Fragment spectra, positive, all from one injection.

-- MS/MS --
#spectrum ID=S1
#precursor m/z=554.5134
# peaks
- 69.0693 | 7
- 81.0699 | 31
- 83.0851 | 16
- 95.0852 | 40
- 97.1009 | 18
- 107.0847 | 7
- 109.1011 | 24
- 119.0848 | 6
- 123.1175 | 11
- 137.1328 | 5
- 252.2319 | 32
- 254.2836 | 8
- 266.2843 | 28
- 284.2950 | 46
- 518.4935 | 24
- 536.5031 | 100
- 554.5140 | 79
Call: Likely formula C34H67NO4 ([M+H]+, ion C34H68NO4+). Likely class: Sphingolipids. Estimated probability 0.89. tR 21.4 min.
Peak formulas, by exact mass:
- 69.0693 C5H9+
- 81.0699 C6H9+
- 83.0851 C6H11+
- 95.0852 C7H11+
- 97.1009 C7H13+
- 107.0847 C8H11+
- 109.1011 C8H13+
- 119.0848 C9H11+
- 123.1175 C9H15+
- 137.1328 C10H17+
- 252.2319 C16H30NO+
- 254.2836 C17H36N+
- 266.2843 C18H36N+
- 284.2950 C18H38NO+
- 518.4935 C34H64NO2+
- 536.5031 C34H66NO3+
- 554.5140 C34H68NO4+ (precursor)

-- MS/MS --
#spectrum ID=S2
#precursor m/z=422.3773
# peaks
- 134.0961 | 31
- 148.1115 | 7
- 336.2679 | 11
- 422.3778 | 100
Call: Likely formula C30H47N ([M+H]+, ion C30H48N+). Likely class: Benzene and substituted derivatives. Estimated probability 0.72. tR 21.4 min.
Peak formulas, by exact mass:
- 134.0961 C9H12N+
- 148.1115 C10H14N+
- 336.2679 C24H34N+
- 422.3778 C30H48N+ (precursor)

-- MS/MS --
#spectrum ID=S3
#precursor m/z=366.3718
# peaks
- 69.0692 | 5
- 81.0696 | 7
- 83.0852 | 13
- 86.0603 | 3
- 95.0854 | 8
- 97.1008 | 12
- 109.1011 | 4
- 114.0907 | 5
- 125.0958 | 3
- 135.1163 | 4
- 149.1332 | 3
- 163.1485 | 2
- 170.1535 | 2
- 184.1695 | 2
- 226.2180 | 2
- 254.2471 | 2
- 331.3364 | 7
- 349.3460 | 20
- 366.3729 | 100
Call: Likely formula C24H47NO ([M+H]+, ion C24H48NO+). Estimated probability 0.91. tR 20.2 min.
Peak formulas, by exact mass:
- 69.0692 C5H9+
- 81.0696 C6H9+
- 83.0852 C6H11+
- 86.0603 C4H8NO+
- 95.0854 C7H11+
- 97.1008 C7H13+
- 109.1011 C8H13+
- 114.0907 C6H12NO+
- 125.0958 C8H13O+
- 135.1163 C10H15+
- 149.1332 C11H17+
- 163.1485 C12H19+
- 170.1535 C10H20NO+
- 184.1695 C11H22NO+
- 226.2180 C14H28NO+
- 254.2471 C16H32NO+
- 331.3364 C24H43+
- 349.3460 C24H45O+
- 366.3729 C24H48NO+ (precursor)

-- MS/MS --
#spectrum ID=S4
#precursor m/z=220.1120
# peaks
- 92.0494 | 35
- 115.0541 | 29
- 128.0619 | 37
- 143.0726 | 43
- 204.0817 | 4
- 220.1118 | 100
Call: Likely N-phenyl-2H-naphthalen-1-imine, C1=Cc2ccccc2C(=Nc2ccccc2)C1 (C16H13N, [M+H]+). Estimated probability 0.72. tR 13.0 min.
Peak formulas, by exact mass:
- 92.0494 C6H6N+
- 115.0541 C9H7+
- 204.0817 C15H10N+
- 220.1118 C16H14N+ (precursor)
Candidates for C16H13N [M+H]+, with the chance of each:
- 0.72 N-phenyl-2H-naphthalen-1-imine, C1=Cc2ccccc2C(=Nc2ccccc2)C1
- 0.06 N-phenyl-1H-naphthalen-2-imine, C1=Cc2ccccc2CC1=Nc1ccccc1
- 0.22 not listed

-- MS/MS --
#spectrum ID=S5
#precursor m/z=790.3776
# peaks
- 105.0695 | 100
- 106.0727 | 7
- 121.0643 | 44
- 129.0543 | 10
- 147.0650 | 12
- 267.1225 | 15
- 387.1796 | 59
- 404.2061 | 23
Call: Likely formula C22H26O6 ([2M+NH4]+, ion C44H56NO12+). Another ion of the same compound would help confirm this. Estimated probability 0.88. tR 10.2 min.
Peak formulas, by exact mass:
- 105.0695 C8H9+
- 121.0643 C8H9O+
- 129.0543 C6H9O3+
- 147.0650 C6H11O4+
- 267.1225 C14H19O5+
- 387.1796 C22H27O6+
- 404.2061 C22H30NO6+

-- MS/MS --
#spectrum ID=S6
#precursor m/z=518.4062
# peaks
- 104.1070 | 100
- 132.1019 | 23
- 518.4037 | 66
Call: Tentative composition C28H56NO7+. Estimated probability 0.69. tR 14.7 min.
Peak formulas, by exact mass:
- 104.1070 C5H14NO+
- 132.1019 C6H14NO2+
- 518.4037 C28H56NO7+ (precursor)
Candidates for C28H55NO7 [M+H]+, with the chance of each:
- 0.33 LDGCC 18:0, CCCCCCCCCCCCCCCCCC(=O)OCC(O)COC(OCC[N+](C)(C)C)C(=O)[O-]
- 0.67 not listed

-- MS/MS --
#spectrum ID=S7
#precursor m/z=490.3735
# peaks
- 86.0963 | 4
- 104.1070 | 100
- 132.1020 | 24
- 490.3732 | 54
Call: Likely LDGCC 16:0, CCCCCCCCCCCCCCCC(=O)OCC(O)COC(OCC[N+](C)(C)C)C(=O)[O-] or a close isomer (C26H51NO7, [M+H]+). Estimated probability 0.84. tR 13.4 min.
Peak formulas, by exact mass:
- 86.0963 C5H12N+
- 104.1070 C5H14NO+
- 132.1020 C6H14NO2+
- 490.3732 C26H52NO7+ (precursor)
Candidates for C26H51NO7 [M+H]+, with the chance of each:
- 0.84 LDGCC 16:0, CCCCCCCCCCCCCCCC(=O)OCC(O)COC(OCC[N+](C)(C)C)C(=O)[O-]
- 0.16 not listed

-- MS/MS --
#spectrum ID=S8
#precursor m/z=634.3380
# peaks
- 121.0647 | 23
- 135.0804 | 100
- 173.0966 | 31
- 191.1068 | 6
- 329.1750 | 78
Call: Formula candidates: C37H48NO8+ (100% of fragment height). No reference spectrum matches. tR 14.1 min.

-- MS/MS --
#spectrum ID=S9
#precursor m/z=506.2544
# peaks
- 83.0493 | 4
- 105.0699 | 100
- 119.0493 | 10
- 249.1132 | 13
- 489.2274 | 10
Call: Likely formula C30H32O6 ([M+NH4]+, ion C30H36NO6+). This scan alone may not settle the call. Estimated probability 0.82. tR 15.2 min.
Peak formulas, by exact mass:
- 83.0493 C5H7O+
- 105.0699 C8H9+
- 119.0493 C8H7O+
- 249.1132 C14H17O4+
- 489.2274 C30H33O6+

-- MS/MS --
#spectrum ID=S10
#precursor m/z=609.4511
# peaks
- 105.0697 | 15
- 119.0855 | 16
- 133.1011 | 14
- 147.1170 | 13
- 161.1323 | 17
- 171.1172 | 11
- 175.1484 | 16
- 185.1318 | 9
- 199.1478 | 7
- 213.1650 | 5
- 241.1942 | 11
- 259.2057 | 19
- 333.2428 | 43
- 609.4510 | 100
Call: Tentative composition C39H61O5+. tR 17.2 min.
Peak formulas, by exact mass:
- 105.0697 C8H9+
- 119.0855 C9H11+
- 133.1011 C10H13+
- 147.1170 C11H15+
- 161.1323 C12H17+
- 171.1172 C13H15+
- 175.1484 C13H19+
- 185.1318 C14H17+
- 199.1478 C15H19+
- 213.1650 C16H21+
- 241.1942 C18H25+
- 259.2057 C18H27O+
- 333.2428 C21H33O3+
- 609.4510 C39H61O5+ (precursor)

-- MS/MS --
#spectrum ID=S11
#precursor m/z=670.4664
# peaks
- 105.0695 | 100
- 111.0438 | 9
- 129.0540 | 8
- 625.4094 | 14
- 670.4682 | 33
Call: Neutral losses: C2H7N to 625.4094. Fragments with one fitting formula: 105.0695 C8H9+. Formula candidates: C40H64NO7+ (100% of fragment height). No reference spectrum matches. tR 19.9 min.

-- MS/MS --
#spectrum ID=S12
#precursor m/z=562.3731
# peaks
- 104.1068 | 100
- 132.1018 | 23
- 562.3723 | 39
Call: [M+H]+ of C32H51NO7; a weak lead is LDGCC 22:6, CCC=CCC=CCC=CCC=CCC=CCC=CCCC(=O)OCC(O)COC(OCC[N+](C)(C)C)C(=O)[O-] or something close to it. Likely class: Glycerolipids. Estimated probability 0.67. tR 12.7 min.
Peak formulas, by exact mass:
- 104.1068 C5H14NO+
- 132.1018 C6H14NO2+
- 562.3723 C32H52NO7+ (precursor)
Candidates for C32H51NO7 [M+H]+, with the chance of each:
- 0.67 LDGCC 22:6, CCC=CCC=CCC=CCC=CCC=CCC=CCCC(=O)OCC(O)COC(OCC[N+](C)(C)C)C(=O)[O-]
- 0.03 CCC=CCC=CCC=CCC=CCC=CCC=CCCC(=O)OC(CO)COC(OCC[N+](C)(C)C)C(=O)[O-] (in silico)
- 0.30 not listed

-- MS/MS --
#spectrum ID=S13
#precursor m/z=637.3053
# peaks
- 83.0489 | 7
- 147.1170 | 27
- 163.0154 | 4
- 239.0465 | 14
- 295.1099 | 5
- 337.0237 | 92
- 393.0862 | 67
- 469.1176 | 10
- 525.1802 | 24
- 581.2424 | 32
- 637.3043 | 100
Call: Tentative composition C33H51O8P2+. Estimated probability 0.77. tR 16.7 min.
Peak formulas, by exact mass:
- 83.0489 C5H7O+
- 147.1170 C11H15+
- 163.0154 C5H8O4P+
- 393.0862 C15H23O8P2+
- 469.1176 C21H27O8P2+
- 525.1802 C25H35O8P2+
- 581.2424 C29H43O8P2+
- 637.3043 C33H51O8P2+ (precursor)

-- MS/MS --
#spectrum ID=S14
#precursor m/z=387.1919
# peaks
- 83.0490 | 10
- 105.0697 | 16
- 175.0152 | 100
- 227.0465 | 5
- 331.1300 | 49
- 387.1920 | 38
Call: Tentative composition C21H27N2O5+. This scan alone may not settle the call. tR 11.0 min.

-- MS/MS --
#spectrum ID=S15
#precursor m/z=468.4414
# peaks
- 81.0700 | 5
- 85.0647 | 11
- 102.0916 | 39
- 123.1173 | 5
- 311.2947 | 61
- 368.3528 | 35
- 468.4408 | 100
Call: Likely CCCCCCCCCCCCCCCCCC(=O)OCCN1C(C)(C)CC(O)CC1(C)C or a close isomer (C29H57NO3, [M+H]+). Estimated probability 0.71. tR 15.9 min.
Peak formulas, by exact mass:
- 81.0700 C6H9+
- 85.0647 C5H9O+
- 102.0916 C5H12NO+
- 123.1173 C9H15+
- 311.2947 C20H39O2+
- 368.3528 C23H46NO2+
- 468.4408 C29H58NO3+ (precursor)
Candidates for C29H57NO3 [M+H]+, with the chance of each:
- 0.71 CCCCCCCCCCCCCCCCCC(=O)OCCN1C(C)(C)CC(O)CC1(C)C
- 0.29 not listed

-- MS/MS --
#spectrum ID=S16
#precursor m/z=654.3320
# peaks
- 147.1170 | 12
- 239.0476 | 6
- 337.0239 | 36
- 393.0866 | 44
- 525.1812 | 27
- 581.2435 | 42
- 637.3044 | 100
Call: Tentatively CC(C)(C)c1ccc(OP2(=O)OCC3(CO2)COP(=O)(Oc2ccc(C(C)(C)C)cc2C(C)(C)C)OC3)c(C(C)(C)C)c1 (C33H50O8P2, [M+NH4]+). Likely class: Organic phosphoric acids and derivatives. Estimated probability 0.66. tR 16.7 min.
Peak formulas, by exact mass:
- 147.1170 C11H15+
- 393.0866 C15H23O8P2+
- 525.1812 C25H35O8P2+
- 581.2435 C29H43O8P2+
- 637.3044 C33H51O8P2+
Candidates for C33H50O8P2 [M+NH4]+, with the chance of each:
- 0.66 CC(C)(C)c1ccc(OP2(=O)OCC3(CO2)COP(=O)(Oc2ccc(C(C)(C)C)cc2C(C)(C)C)OC3)c(C(C)(C)C)c1
- 0.34 not listed

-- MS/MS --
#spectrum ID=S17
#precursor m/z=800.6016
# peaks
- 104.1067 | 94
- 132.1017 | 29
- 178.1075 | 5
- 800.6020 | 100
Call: Tentative composition C48H82NO8+. tR 23.0 min.
Peak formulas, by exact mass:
- 104.1067 C5H14NO+
- 132.1017 C6H14NO2+
- 178.1075 C7H16NO4+
- 800.6020 C48H82NO8+ (precursor)

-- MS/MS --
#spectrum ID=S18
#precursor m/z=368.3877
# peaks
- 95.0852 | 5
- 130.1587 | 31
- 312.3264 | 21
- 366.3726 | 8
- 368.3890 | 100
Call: Likely formula C24H49NO ([M+H]+, ion C24H50NO+). Likely class: Fatty Acyls. Estimated probability 0.75. tR 20.7 min.
Peak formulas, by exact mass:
- 95.0852 C7H11+
- 130.1587 C8H20N+
- 312.3264 C20H42NO+
- 368.3890 C24H50NO+ (precursor)
Candidates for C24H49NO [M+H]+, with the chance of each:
- 0.12 N,N-dibutylhexadecanamide, CCCCCCCCCCCCCCCC(=O)N(CCCC)CCCC
- 0.88 not listed

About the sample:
Species: Symbiodiniaceae
Acquired on: impact II
Preparation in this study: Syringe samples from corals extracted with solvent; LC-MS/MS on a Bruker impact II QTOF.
Run details: material: cultured algae
Dataset: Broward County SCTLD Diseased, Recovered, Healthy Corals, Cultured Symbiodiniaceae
